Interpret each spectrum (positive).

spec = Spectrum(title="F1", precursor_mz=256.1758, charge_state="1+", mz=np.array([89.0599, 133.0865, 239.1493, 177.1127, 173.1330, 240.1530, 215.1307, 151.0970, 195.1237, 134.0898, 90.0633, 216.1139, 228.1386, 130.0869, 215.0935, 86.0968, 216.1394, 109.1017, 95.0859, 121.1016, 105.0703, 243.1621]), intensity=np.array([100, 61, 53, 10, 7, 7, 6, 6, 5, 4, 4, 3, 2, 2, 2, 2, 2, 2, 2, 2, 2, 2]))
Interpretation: Likely pentaethylene glycol, OCCOCCOCCOCCOCCO (C10H22O6, [M+NH4]+). (p = 0.89). Eluted at 5.9 min.
Chance of each structure for C10H22O6 [M+NH4]+: pentaethylene glycol, OCCOCCOCCOCCOCCO 0.89 | not listed 0.11
Annotated peaks: 239.1493 C10H23O6+ (loss of NH3) | 195.1237 C8H19O5+ (*OCCOCCOCCOCCO) | 177.1127 C8H17O4+ (*CCOCCOCCOCCO) | 151.0970 C6H15O4+ (*OCCOCCOCCO) | 133.0865 C6H13O3+ (*CCOCCOCCO) | 89.0599 C4H9O2+ (*CCOCCO)

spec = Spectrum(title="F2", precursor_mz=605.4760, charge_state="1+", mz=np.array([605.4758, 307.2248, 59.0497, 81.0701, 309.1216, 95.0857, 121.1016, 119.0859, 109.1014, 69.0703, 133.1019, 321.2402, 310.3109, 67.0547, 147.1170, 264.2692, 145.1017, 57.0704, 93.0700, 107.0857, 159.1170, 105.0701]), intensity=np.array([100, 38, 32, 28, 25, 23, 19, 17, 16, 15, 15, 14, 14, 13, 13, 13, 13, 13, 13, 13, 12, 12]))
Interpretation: Best ion formula, uncertain: C35H66NaO6+. Another ion of the same compound would help confirm this. (p = 0.77). Eluted at 6.0 min.
Annotated peaks: 605.4758 precursor | 321.2402 C18H34NaO3+ | 307.2248 C17H32NaO3+ | 159.1170 C12H15+ | 147.1170 C11H15+ | 145.1017 C11H13+ | 133.1019 C10H13+ | 121.1016 C9H13+ | 119.0859 C9H11+ | 109.1014 C8H13+ | 107.0857 C8H11+ | 105.0701 C8H9+ | 95.0857 C7H11+ | 93.0700 C7H9+ | 81.0701 C6H9+ | 69.0703 C5H9+ | 67.0547 C5H7+ | 59.0497 C3H7O+ | 57.0704 C4H9+

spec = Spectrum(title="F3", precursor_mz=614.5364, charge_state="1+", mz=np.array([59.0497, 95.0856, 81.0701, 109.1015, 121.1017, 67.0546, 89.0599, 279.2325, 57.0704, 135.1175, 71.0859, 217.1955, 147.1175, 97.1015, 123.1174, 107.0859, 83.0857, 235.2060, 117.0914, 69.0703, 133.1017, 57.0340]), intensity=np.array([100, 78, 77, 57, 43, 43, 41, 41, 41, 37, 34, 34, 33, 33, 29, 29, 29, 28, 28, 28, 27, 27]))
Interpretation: Likely formula C36H68O6 ([M+NH4]+, ion C36H72NO6+). (p = 0.89). Eluted at 6.0 min.
Annotated peaks: 279.2325 C18H31O2+ | 235.2060 C16H27O+ | 217.1955 C16H25+ | 147.1175 C11H15+ | 135.1175 C10H15+ | 133.1017 C10H13+ | 123.1174 C9H15+ | 121.1017 C9H13+ | 117.0914 C6H13O2+ | 109.1015 C8H13+ | 107.0859 C8H11+ | 97.1015 C7H13+ | 95.0856 C7H11+ | 83.0857 C6H11+ | 81.0701 C6H9+ | 71.0859 C5H11+ | 69.0703 C5H9+ | 67.0546 C5H7+ | 59.0497 C3H7O+ | 57.0704 C4H9+ | 57.0340 C3H5O+

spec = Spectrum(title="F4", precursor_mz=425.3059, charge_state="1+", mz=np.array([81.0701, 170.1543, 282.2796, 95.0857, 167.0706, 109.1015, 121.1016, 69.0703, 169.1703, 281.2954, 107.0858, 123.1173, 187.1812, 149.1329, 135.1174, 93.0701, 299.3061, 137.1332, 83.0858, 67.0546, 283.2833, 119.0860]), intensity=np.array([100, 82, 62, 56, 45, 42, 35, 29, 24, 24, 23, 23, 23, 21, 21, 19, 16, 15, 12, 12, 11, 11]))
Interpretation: Likely formula C28H40O3 ([M+H]+, ion C28H41O3+). This scan alone may not settle the call. (p = 0.81). Eluted at 6.0 min.
Chance of each structure for C28H40O3 [M+H]+: COC1=CC(=O)C(C)=C(CC=C(C)CCC=C(C)CCC=C(C)CCC=C(C)C)C1=O 0.36 | COC1=CC(=O)C(CC=C(C)CCC=C(C)CCC=C(C)CCC=C(C)C)=C(C)C1=O (in silico) 0.03 | not listed 0.61
Annotated peaks: 167.0706 C9H11O3+ | 149.1329 C11H17+ | 137.1332 C10H17+ | 135.1174 C10H15+ | 123.1173 C9H15+ | 121.1016 C9H13+ | 119.0860 C9H11+ | 109.1015 C8H13+ | 107.0858 C8H11+ | 95.0857 C7H11+ | 93.0701 C7H9+ | 83.0858 C6H11+ | 81.0701 C6H9+ | 69.0703 C5H9+ | 67.0546 C5H7+

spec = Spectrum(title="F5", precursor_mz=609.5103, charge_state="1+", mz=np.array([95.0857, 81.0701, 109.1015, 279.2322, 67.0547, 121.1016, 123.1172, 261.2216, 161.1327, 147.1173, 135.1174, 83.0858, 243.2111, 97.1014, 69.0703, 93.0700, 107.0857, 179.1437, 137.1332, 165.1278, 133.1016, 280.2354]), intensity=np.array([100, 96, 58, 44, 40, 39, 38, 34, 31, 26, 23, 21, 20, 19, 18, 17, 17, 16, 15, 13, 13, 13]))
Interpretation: Best ion formula, uncertain: C37H69O6+. (p = 0.74). Eluted at 6.1 min.
Annotated peaks: 279.2322 C18H31O2+ | 261.2216 C18H29O+ | 243.2111 C18H27+ | 179.1437 C12H19O+ | 165.1278 C11H17O+ | 161.1327 C12H17+ | 147.1173 C11H15+ | 137.1332 C10H17+ | 135.1174 C10H15+ | 133.1016 C10H13+ | 123.1172 C9H15+ | 121.1016 C9H13+ | 109.1015 C8H13+ | 107.0857 C8H11+ | 97.1014 C7H13+ | 95.0857 C7H11+ | 93.0700 C7H9+ | 83.0858 C6H11+ | 81.0701 C6H9+ | 69.0703 C5H9+ | 67.0547 C5H7+

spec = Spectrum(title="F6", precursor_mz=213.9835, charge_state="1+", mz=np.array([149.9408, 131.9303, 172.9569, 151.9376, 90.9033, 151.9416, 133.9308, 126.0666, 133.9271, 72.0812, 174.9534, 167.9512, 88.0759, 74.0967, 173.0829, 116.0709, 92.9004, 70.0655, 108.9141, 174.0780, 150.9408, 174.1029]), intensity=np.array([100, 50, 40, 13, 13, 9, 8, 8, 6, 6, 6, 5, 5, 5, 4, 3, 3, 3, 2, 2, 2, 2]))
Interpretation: Reads as inorganic or metal-containing ion. (p = 0.80). Eluted at 6.1 min.

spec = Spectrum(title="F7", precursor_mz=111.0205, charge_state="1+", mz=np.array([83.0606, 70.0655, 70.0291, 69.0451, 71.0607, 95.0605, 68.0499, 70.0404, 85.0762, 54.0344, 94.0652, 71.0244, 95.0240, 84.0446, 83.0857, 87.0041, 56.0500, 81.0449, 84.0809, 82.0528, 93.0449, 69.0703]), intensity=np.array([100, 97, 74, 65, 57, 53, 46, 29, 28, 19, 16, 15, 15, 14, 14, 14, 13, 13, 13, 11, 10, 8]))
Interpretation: Fragments with one fitting formula: 95.0240 C4H3N2O+, 71.0244 C2H3N2O+. Eluted at 6.2 min.

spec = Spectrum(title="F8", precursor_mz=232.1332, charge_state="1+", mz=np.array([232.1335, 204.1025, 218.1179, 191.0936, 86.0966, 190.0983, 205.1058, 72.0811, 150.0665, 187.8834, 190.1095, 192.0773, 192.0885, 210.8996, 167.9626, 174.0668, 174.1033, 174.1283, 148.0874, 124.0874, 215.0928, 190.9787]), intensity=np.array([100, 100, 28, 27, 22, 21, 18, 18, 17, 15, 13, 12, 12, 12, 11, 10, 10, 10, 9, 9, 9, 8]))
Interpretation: Likely formula C14H17NO2 ([M+H]+, ion C14H18NO2+). (p = 0.75). Eluted at 6.3 min.
Annotated peaks: 232.1335 precursor | 218.1179 C13H16NO2+ (loss of CH2) | 204.1025 C12H14NO2+ (loss of C2H4) | 174.1283 C12H16N+ (loss of C2H2O2) | 86.0966 C5H12N+ | 72.0811 C4H10N+

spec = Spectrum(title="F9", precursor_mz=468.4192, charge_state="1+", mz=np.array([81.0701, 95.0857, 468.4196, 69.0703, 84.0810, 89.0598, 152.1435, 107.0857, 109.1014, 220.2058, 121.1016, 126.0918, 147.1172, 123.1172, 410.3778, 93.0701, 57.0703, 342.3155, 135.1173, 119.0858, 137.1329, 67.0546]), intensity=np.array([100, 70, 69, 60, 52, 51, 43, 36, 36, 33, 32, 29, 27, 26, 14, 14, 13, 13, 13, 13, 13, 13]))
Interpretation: Likely formula C32H53NO ([M+H]+, ion C32H54NO+). (p = 0.83). Eluted at 6.4 min.
Annotated peaks: 468.4196 precursor | 410.3778 C29H48N+ (loss of C3H6O) | 342.3155 C24H40N+ | 220.2058 C15H26N+ | 152.1435 C10H18N+ | 147.1172 C11H15+ | 137.1329 C10H17+ | 135.1173 C10H15+ | 126.0918 C7H12NO+ | 123.1172 C9H15+ | 121.1016 C9H13+ | 119.0858 C9H11+ | 109.1014 C8H13+ | 107.0857 C8H11+ | 95.0857 C7H11+ | 93.0701 C7H9+ | 84.0810 C5H10N+ | 81.0701 C6H9+ | 69.0703 C5H9+ | 67.0546 C5H7+ | 57.0703 C4H9+

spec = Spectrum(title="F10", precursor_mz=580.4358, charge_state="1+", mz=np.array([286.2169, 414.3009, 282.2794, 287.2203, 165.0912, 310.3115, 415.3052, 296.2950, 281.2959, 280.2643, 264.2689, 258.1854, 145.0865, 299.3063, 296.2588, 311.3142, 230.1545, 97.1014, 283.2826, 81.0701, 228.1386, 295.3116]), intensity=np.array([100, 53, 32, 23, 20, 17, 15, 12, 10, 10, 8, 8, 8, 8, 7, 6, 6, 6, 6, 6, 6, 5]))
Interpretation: Fragments with one fitting formula: 145.0865 C7H13O3+, 97.1014 C7H13+, 81.0701 C6H9+. Eluted at 6.5 min.

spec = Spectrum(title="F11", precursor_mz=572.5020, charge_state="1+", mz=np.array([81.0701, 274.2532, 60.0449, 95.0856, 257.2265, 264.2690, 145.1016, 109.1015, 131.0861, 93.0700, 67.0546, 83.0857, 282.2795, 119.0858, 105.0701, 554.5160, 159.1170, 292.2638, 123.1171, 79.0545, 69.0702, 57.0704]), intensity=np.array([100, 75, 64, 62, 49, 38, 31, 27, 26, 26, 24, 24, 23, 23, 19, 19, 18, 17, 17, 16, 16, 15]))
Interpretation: Best ion formula, uncertain: C37H66NO3+. (p = 0.78). Eluted at 6.5 min.
Annotated peaks: 292.2638 C19H34NO+ | 282.2795 C18H36NO+ | 274.2532 C19H32N+ | 264.2690 C18H34N+ | 257.2265 C19H29+ | 159.1170 C12H15+ | 145.1016 C11H13+ | 131.0861 C10H11+ | 123.1171 C9H15+ | 119.0858 C9H11+ | 109.1015 C8H13+ | 105.0701 C8H9+ | 95.0856 C7H11+ | 93.0700 C7H9+ | 83.0857 C6H11+ | 81.0701 C6H9+ | 79.0545 C6H7+ | 69.0702 C5H9+ | 67.0546 C5H7+ | 60.0449 C2H6NO+ | 57.0704 C4H9+

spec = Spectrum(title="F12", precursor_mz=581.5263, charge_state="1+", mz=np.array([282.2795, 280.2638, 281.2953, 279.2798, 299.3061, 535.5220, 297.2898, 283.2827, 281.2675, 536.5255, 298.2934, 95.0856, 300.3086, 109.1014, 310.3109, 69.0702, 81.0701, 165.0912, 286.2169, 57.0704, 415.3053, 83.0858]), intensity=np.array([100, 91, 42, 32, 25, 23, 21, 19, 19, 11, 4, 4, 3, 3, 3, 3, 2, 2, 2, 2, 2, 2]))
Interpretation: Best ion formula, uncertain: C35H69N2O4+. This scan alone may not settle the call. (p = 0.70). Eluted at 6.6 min.
Annotated peaks: 535.5220 C34H67N2O2+ (loss of CH2O2) | 299.3061 C18H39N2O+ | 297.2898 C18H37N2O+ | 282.2795 C18H36NO+ | 281.2953 C18H37N2+ | 280.2638 C18H34NO+ | 279.2798 C18H35N2+ | 95.0856 C7H11+

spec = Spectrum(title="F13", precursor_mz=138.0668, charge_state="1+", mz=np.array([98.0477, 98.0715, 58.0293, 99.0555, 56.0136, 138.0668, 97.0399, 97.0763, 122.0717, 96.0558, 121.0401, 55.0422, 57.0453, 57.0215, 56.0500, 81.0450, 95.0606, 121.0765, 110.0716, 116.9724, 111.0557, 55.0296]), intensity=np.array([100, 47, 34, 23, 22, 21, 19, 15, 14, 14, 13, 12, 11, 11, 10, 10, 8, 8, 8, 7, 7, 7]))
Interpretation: Best ion formula, uncertain: C6H8N3O+. Another ion of the same compound would help confirm this. (p = 0.65). Eluted at 6.7 min.
Annotated peaks: 138.0668 precursor | 121.0401 C6H5N2O+ (loss of NH3) | 111.0557 C5H7N2O+ (loss of HCN) | 110.0716 C5H8N3+ (loss of CO) | 99.0555 C4H7N2O+ (loss of C2HN) | 97.0399 C4H5N2O+ (loss of C2H3N) | 96.0558 C4H6N3+ (loss of C2H2O) | 95.0606 C5H7N2+ (loss of HNCO) | 81.0450 C4H5N2+ (loss of C2H3NO) | 58.0293 C2H4NO+ (loss of C4H4N2) | 57.0453 C2H5N2+ (loss of C4H3NO) | 56.0500 C3H6N+ (loss of C3H2N2O) | 56.0136 C2H2NO+ (loss of C4H6N2) | 55.0296 C2H3N2+ (loss of C4H5NO)

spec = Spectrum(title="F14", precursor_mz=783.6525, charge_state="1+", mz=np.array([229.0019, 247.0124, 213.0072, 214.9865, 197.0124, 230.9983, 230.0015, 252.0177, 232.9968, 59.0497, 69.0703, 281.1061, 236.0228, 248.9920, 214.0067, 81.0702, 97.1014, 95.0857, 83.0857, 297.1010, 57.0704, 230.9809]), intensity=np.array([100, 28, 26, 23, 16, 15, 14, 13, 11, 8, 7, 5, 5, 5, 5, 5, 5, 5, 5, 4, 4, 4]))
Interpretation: Fragments with one fitting formula: 81.0702 C6H9+, 69.0703 C5H9+, 59.0497 C3H7O+. Eluted at 6.8 min.

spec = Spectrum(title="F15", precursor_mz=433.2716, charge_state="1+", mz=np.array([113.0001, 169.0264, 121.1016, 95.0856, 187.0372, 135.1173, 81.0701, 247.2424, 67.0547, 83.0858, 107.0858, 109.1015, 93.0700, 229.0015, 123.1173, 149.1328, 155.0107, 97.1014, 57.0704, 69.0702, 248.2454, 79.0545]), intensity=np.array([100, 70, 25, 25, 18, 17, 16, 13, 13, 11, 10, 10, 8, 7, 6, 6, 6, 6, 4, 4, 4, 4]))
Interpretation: Likely formula C22H41O6P ([M+H]+, ion C22H42O6P+). (p = 0.85). Eluted at 6.8 min.
Chance of each structure: CCCCCCCCC=CCCCCCCCC(=O)OCC1COP(=O)(OC)O1 as [M+H]+ 0.26 | CCCCCC=CCC=CCCCCCCC=COCC(O)COP(=O)(O)OC as [M+H]+ (in silico) 0.09 | CCCCCCCCC=CCCCCCCCC(=O)OCC(O)COP(=O)(O)OC as [M+H-H2O]+ 0.03 | not listed 0.62
Annotated peaks: 247.2424 C18H31+ | 187.0372 C4H12O6P+ | 169.0264 C4H10O5P+ | 155.0107 C3H8O5P+ | 149.1328 C11H17+ | 135.1173 C10H15+ | 123.1173 C9H15+ | 121.1016 C9H13+ | 113.0001 CH6O4P+ | 109.1015 C8H13+ | 107.0858 C8H11+ | 97.1014 C7H13+ | 95.0856 C7H11+ | 93.0700 C7H9+ | 83.0858 C6H11+ | 81.0701 C6H9+ | 67.0547 C5H7+

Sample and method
Organism: Mus musculus
MS platform: Q-Exactive
Study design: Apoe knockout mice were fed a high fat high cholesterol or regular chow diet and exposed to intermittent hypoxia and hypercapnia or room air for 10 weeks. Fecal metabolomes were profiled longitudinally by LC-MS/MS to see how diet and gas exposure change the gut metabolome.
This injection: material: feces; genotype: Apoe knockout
Title: ApoEKO IHC mousegut
